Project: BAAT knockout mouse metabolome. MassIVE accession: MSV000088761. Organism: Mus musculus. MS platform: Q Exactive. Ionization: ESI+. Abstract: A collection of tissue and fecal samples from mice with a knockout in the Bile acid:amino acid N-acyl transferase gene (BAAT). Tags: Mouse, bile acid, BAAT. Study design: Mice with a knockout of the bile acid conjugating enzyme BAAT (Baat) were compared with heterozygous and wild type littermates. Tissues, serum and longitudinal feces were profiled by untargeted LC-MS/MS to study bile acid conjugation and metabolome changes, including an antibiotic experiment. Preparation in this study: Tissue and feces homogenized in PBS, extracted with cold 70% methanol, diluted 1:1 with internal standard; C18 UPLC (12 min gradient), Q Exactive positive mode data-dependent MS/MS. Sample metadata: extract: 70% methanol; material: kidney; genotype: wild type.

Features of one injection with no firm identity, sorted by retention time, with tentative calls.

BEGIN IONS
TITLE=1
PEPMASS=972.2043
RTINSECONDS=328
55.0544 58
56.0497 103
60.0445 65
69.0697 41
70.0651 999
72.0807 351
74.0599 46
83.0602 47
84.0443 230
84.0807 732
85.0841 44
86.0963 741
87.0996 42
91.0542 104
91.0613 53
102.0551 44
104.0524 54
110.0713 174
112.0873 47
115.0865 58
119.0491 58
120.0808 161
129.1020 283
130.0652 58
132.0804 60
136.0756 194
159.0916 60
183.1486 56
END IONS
Small ions: 159.0916 C10H11N2+, 136.0756 C8H10NO+, 132.0804 C9H10N+, 130.0652 C9H8N+, 129.1020 C6H13N2O+, 120.0808 C8H10N+, 115.0865 C5H11N2O+, 110.0713 C5H8N3+, 91.0542 C7H7+, 86.0963 C5H12N+, 84.0807 C5H10N+, 84.0443 C4H6NO+, 72.0807 C4H10N+, 70.0651 C4H8N+, 60.0445 C2H6NO+, 56.0497 C3H6N+, 55.0544 C4H7+. No formula scored well. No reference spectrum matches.

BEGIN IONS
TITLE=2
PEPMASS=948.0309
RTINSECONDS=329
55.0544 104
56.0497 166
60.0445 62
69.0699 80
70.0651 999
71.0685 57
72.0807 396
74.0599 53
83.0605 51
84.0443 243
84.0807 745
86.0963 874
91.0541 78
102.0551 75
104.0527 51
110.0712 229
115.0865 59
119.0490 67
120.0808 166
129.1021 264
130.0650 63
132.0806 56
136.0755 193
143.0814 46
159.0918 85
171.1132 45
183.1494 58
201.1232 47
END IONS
Small ions: 159.0918 C10H11N2+, 136.0755 C8H10NO+, 132.0806 C9H10N+, 130.0650 C9H8N+, 129.1021 C6H13N2O+, 120.0808 C8H10N+, 115.0865 C5H11N2O+, 110.0712 C5H8N3+, 102.0551 C4H8NO2+, 91.0541 C7H7+, 86.0963 C5H12N+, 84.0807 C5H10N+, 84.0443 C4H6NO+, 83.0605 C4H7N2+, 74.0599 C3H8NO+, 72.0807 C4H10N+, 70.0651 C4H8N+, 69.0699 C5H9+, 60.0445 C2H6NO+, 56.0497 C3H6N+, 55.0544 C4H7+. No formula scored well. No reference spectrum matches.

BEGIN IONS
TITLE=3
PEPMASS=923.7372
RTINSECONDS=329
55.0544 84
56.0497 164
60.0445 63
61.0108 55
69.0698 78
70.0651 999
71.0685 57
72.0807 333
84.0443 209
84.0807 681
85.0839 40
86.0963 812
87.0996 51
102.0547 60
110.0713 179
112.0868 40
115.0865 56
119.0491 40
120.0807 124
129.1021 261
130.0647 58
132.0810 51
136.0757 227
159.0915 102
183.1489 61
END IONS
Small ions: 159.0915 C10H11N2+, 136.0757 C8H10NO+, 132.0810 C9H10N+, 130.0647 C9H8N+, 129.1021 C6H13N2O+, 120.0807 C8H10N+, 115.0865 C5H11N2O+, 110.0713 C5H8N3+, 102.0547 C4H8NO2+, 86.0963 C5H12N+, 84.0807 C5H10N+, 84.0443 C4H6NO+, 72.0807 C4H10N+, 70.0651 C4H8N+, 69.0698 C5H9+, 60.0445 C2H6NO+, 56.0497 C3H6N+, 55.0544 C4H7+. No formula scored well. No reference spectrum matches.
